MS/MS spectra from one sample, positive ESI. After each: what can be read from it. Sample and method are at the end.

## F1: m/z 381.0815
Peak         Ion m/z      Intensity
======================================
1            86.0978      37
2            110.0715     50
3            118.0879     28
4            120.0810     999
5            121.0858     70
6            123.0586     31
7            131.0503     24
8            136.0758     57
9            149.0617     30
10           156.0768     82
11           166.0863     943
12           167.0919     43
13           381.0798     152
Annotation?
Fragments with one fitting formula: 156.0768 C6H10N3O2+, 120.0810 C8H10N+. Often a marker: 120.0810 (phenylalanine immonium); isomers are possible. No confident formula. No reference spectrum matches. Eluted at 35 s.

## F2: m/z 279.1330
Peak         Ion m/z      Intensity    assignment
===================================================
1            86.0969      49           C5H12N+
2            91.0548      51           C7H7+
3            115.0870     129          C5H11N2O+
4            116.0709     685          C5H10NO2+
5            119.0495     49           C8H7O+
6            120.0811     106          C8H10N+
7            136.0758     999          C8H10NO+
8            137.0791     72
9            149.0256     90
10           163.0277     91
11           182.0840     50
12           203.0814     129          C11H11N2O2+ (loss of C3H8O2)
13           207.0573     98
14           215.1392     91
15           219.0777     83           C11H11N2O3+ (loss of C3H8O)
16           221.0906     127
17           233.0697     215          C12H11NO4+•
18           251.0804     118
19           253.0059     72
20           262.1065     56
21           263.1084     53
22           271.0123     182
Which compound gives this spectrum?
[M+H]+ of C14H18N2O4; a weak lead is tyrosyl-proline, NC(Cc1ccc(O)cc1)C(=O)N1CCCC1C(=O)O or something close to it. Eluted at 39 s.
Ranked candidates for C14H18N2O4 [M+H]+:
tyrosyl-proline, NC(Cc1ccc(O)cc1)C(=O)N1CCCC1C(=O)O (36%)
other (64%)

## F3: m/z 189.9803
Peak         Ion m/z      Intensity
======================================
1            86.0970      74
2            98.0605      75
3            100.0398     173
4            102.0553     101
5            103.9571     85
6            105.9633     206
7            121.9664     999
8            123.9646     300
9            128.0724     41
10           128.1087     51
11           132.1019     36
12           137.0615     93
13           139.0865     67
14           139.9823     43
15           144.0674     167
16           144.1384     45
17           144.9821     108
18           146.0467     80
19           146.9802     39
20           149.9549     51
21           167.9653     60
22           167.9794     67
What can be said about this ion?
Likely inorganic or metal-containing ion. Eluted at 49 s.

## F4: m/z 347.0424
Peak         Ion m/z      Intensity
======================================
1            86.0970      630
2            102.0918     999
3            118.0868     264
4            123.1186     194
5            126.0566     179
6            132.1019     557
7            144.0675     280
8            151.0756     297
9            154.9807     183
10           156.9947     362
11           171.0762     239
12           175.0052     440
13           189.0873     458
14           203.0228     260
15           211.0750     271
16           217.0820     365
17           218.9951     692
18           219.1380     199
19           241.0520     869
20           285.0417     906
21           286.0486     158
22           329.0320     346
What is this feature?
Neutral losses: H2O to 329.0320. Fragments with one fitting formula: 118.0868 C5H12NO2+, 102.0918 C5H12NO+, 86.0970 C5H12N+. Often a marker: 86.0970 (leucine or isoleucine immonium); isomers are possible. No confident formula. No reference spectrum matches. Eluted at 51 s.

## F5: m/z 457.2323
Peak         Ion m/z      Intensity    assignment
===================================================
1            84.0450      215          C4H6NO+
2            114.0926     26
3            116.0715     58           C5H10NO2+
4            118.0865     369          C5H12NO2+
5            140.0697     77
6            146.0617     29
7            155.1190     31
8            166.0887     26
9            181.0737     43
10           183.1129     999          C9H15N2O2+
11           184.1189     78
12           188.0708     224          C11H10NO2+
13           205.1013     91           C16H13+
14           211.1113     120          C15H15O+
15           217.0764     22
16           229.0979     61           C13H13N2O2+
17           229.1181     945          C10H17N2O4+
18           229.1560     29
19           230.1225     157
20           382.1573     20
21           409.1070     21
Annotation?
Ion formula probably C20H33N4O8+. Eluted at 63 s.

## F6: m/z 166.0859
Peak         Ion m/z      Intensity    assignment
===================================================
1            79.0549      61           C6H7+ (loss of C3H5NO2)
2            81.0705      51           C6H9+ (loss of C3H3NO2)
3            84.9603      245
4            85.0654      80           C5H9O+ (loss of C4H3NO)
5            93.0704      71           C7H9+ (loss of C2H3NO2)
6            97.0652      56           C6H9O+ (loss of C3H3NO)
7            102.9705     47
8            107.0496     53           C7H7O+ (loss of C2H5NO)
9            107.0859     118          C8H11+ (loss of CHNO2)
10           109.0652     168          C7H9O+ (loss of C2H3NO)
11           120.0810     999          C8H10N+ (loss of CH2O2)
12           121.0650     94           C8H9O+ (loss of CH3NO)
13           121.0844     93
14           121.1013     65
15           121.9664     93
16           123.0806     58
17           125.0599     148          C7H9O2+ (loss of C2H3N)
18           125.0962     58
19           131.0856     50
20           149.0598     165          C9H9O2+ (loss of NH3)
21           149.0961     69
22           166.0860     72           C9H12NO2+ precursor
What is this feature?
Likely formula C9H11NO2 ([M+H]+, ion C9H12NO2+). Eluted at 66 s.

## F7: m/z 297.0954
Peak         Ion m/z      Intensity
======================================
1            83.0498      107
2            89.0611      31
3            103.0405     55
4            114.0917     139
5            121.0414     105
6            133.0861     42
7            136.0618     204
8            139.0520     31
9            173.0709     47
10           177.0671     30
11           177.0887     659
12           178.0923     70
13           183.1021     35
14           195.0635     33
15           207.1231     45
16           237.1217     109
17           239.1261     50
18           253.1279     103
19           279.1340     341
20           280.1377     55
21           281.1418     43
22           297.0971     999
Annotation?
Fragments with one fitting formula: 114.0917 C6H12NO+, 83.0498 C5H7O+. No confident formula. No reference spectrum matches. Eluted at 67 s.

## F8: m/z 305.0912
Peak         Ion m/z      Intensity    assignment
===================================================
1            81.0713      72
2            95.0865      40           C7H11+
3            97.0054      999          CH6O3P+
4            99.0455      26
5            99.0810      113          C6H11O+
6            111.0209     932          C2H8O3P+
7            114.0562     25
8            116.0709     735
9            117.0757     50
10           127.0407     51
11           151.0408     39
12           156.1405     55
13           176.0677     26
14           177.0704     50
15           190.1456     26
16           191.0836     82           C8H16O3P+
17           195.0781     513          C7H16O4P+
18           196.0838     59
19           209.0938     248          C8H18O4P+ (loss of CH5O3P)
20           246.1377     84
21           260.1510     30
22           287.2014     55
Which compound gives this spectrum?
Ion formula probably C9H23O7P2+. Eluted at 76 s.

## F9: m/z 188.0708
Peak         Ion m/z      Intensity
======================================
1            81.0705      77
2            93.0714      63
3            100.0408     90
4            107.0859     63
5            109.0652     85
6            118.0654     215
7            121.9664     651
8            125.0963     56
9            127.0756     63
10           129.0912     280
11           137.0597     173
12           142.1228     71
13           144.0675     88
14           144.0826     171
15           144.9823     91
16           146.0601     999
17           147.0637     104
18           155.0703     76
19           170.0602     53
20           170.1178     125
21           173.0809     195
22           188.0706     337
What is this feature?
The ion is C11H10NO2+. Eluted at 86 s.

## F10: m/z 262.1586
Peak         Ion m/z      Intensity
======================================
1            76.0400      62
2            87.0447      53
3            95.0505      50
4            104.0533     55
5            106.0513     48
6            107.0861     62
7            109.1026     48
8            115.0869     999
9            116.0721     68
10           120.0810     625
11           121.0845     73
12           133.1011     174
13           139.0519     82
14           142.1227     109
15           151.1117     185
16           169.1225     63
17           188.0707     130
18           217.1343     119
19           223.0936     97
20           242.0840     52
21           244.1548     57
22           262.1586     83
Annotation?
Fragments with one fitting formula: 133.1011 C10H13+, 120.0810 C8H10N+, 115.0869 C5H11N2O+, 107.0861 C8H11+, 87.0447 C4H7O2+, 76.0400 C2H6NO2+. Often a marker: 120.0810 (phenylalanine immonium); isomers are possible. Ranked ion formulas (unconfirmed): C11H24N3O2S+ (64% of fragment height). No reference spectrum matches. Eluted at 95 s.

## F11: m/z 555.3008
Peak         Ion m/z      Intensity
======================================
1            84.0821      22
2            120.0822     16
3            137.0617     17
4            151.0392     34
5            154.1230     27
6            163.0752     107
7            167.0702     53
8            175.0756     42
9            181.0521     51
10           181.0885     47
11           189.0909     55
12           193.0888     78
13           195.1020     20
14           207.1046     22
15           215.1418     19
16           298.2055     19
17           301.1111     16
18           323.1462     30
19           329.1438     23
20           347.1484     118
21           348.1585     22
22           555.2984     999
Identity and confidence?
Fragments with one fitting formula: 154.1230 C9H16NO+. No confident formula. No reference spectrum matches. Eluted at 135 s.

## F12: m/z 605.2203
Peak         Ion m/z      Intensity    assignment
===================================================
1            189.0523     6            C9H10NaO3+
2            249.1118     5            C14H17O4+
3            397.1252     24           C20H22NaO7+
4            398.1353     5            C20H23NaO7+•
5            443.1669     8            C22H28NaO8+
6            445.1828     13           C22H30NaO8+
7            590.1968     13           C27H35NaO13+•
8            605.2204     999          C28H38NaO13+ precursor
Annotation?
Likely Lyoniresinol 9'-glucoside, COc1cc(C2c3c(cc(OC)c(O)c3OC)CC(CO)C2COC2OC(CO)C(O)C(O)C2O)cc(OC)c1O or a close isomer (C28H38O13, [M+Na]+). Eluted at 142 s.
Ranked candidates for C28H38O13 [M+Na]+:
Lyoniresinol 9'-glucoside, COc1cc(C2c3c(cc(OC)c(O)c3OC)CC(CO)C2COC2OC(CO)C(O)C(O)C2O)cc(OC)c1O (79%)
Lyoniresinol 9-glucoside, COc1cc(C2c3c(cc(OC)c(O)c3OC)CC(COC3OC(CO)C(O)C(O)C3O)C2CO)cc(OC)c1O (8%)
other (13%)

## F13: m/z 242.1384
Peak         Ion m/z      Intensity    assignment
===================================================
1            81.0705      102          C6H9+
2            84.0450      46           C4H6NO+
3            93.0704      53           C7H9+
4            95.0860      91           C7H11+
5            99.0445      50           C5H7O2+
6            107.0860     48           C8H11+
7            109.1016     44           C8H13+
8            111.0806     57           C7H11O+
9            123.0807     56
10           123.1170     122          C9H15+
11           125.0962     75
12           130.0499     57           C5H8NO3+
13           133.1013     61           C10H13+
14           143.1066     57           C8H15O2+ (loss of C4H5NO2)
15           168.1382     231          C10H18NO+ (loss of C2H2O3)
16           182.1539     602
17           196.1332     999          C11H18NO2+ (loss of CH2O2)
18           197.1366     140
19           200.1644     308
20           207.1377     94
21           225.1476     46
22           242.1383     223          C12H20NO4+ precursor
What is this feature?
Likely formula C12H19NO4 ([M+H]+, ion C12H20NO4+). Eluted at 180 s.
Ranked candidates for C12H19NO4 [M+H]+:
CCC(C)(C)C(=O)C(=O)N1CCCC1C(=O)O (7%)
CCCCCCC(=O)N1C(=O)CCC1C(=O)O (in silico) (4%)
other (89%)

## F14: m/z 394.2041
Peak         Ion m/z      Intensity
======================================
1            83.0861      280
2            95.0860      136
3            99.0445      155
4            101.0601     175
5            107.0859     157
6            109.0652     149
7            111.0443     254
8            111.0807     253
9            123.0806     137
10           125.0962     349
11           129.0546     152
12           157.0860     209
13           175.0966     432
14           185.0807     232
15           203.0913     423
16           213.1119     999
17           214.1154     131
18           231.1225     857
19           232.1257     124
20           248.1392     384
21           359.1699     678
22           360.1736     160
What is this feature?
Fragments with one fitting formula: 111.0807 C7H11O+, 111.0443 C6H7O2+, 109.0652 C7H9O+, 107.0859 C8H11+, 101.0601 C5H9O2+, 99.0445 C5H7O2+, 95.0860 C7H11+, 83.0861 C6H11+. No confident formula. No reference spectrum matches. Eluted at 186 s.

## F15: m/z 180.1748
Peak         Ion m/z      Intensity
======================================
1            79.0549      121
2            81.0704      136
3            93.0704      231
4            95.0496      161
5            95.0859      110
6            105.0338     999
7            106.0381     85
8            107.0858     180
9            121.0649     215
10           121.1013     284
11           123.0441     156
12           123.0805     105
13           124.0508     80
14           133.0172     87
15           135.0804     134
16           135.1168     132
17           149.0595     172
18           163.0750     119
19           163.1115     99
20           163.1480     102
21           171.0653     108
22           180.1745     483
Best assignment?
The ion is C12H22N+. May be an in-source fragment. Much of the strong signal is not assigned to this ion. Eluted at 226 s.

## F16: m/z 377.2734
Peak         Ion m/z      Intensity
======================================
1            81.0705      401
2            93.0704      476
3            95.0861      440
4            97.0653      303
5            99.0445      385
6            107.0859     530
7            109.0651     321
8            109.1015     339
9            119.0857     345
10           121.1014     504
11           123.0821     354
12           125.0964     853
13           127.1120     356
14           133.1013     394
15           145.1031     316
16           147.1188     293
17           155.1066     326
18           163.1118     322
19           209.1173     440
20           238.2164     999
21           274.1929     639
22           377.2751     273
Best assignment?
Fragments with one fitting formula: 133.1013 C10H13+, 127.1120 C8H15O+, 121.1014 C9H13+, 119.0857 C9H11+, 109.1015 C8H13+, 109.0651 C7H9O+, 107.0859 C8H11+, 99.0445 C5H7O2+, 97.0653 C6H9O+, 95.0861 C7H11+, 93.0704 C7H9+, 81.0705 C6H9+. No confident formula. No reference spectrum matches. Eluted at 256 s.

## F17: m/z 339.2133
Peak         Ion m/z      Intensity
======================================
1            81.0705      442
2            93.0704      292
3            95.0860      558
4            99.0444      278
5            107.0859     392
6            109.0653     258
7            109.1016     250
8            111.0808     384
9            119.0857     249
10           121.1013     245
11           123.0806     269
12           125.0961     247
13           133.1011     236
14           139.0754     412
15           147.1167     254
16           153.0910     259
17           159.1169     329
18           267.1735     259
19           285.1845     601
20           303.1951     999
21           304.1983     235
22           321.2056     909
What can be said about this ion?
Fragments with one fitting formula: 159.1169 C12H15+, 147.1167 C11H15+, 133.1011 C10H13+, 121.1013 C9H13+, 119.0857 C9H11+, 111.0808 C7H11O+, 109.1016 C8H13+, 109.0653 C7H9O+, 107.0859 C8H11+, 99.0444 C5H7O2+, 95.0860 C7H11+, 93.0704 C7H9+, 81.0705 C6H9+. Ranked ion formulas (unconfirmed): C17H32NaO5+ (100% of fragment height). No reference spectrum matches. Eluted at 260 s.

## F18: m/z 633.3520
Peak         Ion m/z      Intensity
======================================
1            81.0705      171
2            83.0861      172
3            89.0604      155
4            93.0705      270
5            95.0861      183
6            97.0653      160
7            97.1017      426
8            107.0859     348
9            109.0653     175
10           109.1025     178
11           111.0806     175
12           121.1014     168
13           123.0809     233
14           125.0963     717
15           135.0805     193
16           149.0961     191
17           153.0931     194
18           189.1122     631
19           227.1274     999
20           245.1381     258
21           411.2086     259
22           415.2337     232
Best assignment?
Fragments with one fitting formula: 121.1014 C9H13+, 111.0806 C7H11O+, 109.0653 C7H9O+, 107.0859 C8H11+, 97.1017 C7H13+, 97.0653 C6H9O+, 95.0861 C7H11+, 93.0705 C7H9+, 89.0604 C4H9O2+, 83.0861 C6H11+, 81.0705 C6H9+. Often a marker: 89.0604 (polyethylene glycol unit); isomers are possible. No confident formula. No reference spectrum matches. Eluted at 260 s.

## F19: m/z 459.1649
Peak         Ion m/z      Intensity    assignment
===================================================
1            79.0548      23
2            81.0704      31
3            93.0704      30
4            95.0860      41           C7H11+
5            99.0445      61           C5H7O2+
6            107.0858     40
7            109.1015     23
8            119.0856     21
9            121.1013     25
10           125.0962     49
11           133.1013     21
12           149.0233     696          C8H5O3+
13           150.0267     65
14           167.0338     97           C8H7O4+
15           203.0704     25
16           221.0807     480          C12H13O4+
17           222.0841     78
18           297.0397     24
19           387.1071     999          C20H19O8+ (loss of C4H8O)
20           388.1104     257
21           389.1117     30
22           447.3457     21
Identity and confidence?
Likely formula C24H26O9 ([M+H]+, ion C24H27O9+). Eluted at 276 s.
Ranked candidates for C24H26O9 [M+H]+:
O=C(O)c1ccc(C(=O)OCCCCOC(=O)c2ccc(C(=O)OCCCCO)cc2)cc1 (40%)
CC(C)(CO)OC(=O)c1ccc(C(=O)OCC(C)(C)OC(=O)c2ccc(C(=O)O)cc2)cc1 (5%)
other (55%)

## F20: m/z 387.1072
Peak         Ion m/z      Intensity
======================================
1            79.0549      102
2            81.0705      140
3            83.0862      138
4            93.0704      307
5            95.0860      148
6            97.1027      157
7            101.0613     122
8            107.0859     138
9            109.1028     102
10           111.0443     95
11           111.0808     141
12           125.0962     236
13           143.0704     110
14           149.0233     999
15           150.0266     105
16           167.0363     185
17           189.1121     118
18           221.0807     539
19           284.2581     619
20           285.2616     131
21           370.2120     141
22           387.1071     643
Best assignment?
Fragments with one fitting formula: 111.0808 C7H11O+, 111.0443 C6H7O2+, 107.0859 C8H11+, 95.0860 C7H11+, 93.0704 C7H9+, 83.0862 C6H11+, 81.0705 C6H9+, 79.0549 C6H7+. No confident formula. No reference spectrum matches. Eluted at 276 s.

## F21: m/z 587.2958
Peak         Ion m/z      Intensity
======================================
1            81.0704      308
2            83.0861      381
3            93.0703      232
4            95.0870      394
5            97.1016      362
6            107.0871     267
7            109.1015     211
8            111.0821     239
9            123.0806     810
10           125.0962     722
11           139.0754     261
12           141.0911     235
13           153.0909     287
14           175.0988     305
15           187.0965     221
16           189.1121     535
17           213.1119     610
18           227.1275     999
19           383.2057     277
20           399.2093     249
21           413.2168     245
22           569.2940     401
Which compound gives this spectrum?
Fragments with one fitting formula: 109.1015 C8H13+, 97.1016 C7H13+, 93.0703 C7H9+, 83.0861 C6H11+, 81.0704 C6H9+. No confident formula. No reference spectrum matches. Eluted at 278 s.

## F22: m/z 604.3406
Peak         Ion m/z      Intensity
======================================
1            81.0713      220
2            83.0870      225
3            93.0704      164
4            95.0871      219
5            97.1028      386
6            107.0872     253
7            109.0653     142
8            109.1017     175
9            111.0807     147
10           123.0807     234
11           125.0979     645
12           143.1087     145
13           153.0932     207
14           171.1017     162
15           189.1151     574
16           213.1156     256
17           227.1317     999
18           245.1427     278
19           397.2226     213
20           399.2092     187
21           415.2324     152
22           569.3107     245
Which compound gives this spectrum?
Fragments with one fitting formula: 111.0807 C7H11O+, 109.1017 C8H13+, 109.0653 C7H9O+, 93.0704 C7H9+. No confident formula. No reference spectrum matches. Eluted at 282 s.

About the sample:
Species: Homo sapiens
Mass spectrometer: Q Exactive
Preparation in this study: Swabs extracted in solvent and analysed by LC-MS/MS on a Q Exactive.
Area: right
Material: skin swab
Title: MS Group 3 through 3
Tags: GNPS, Environmental Chemistry, Human Habitats
Accession: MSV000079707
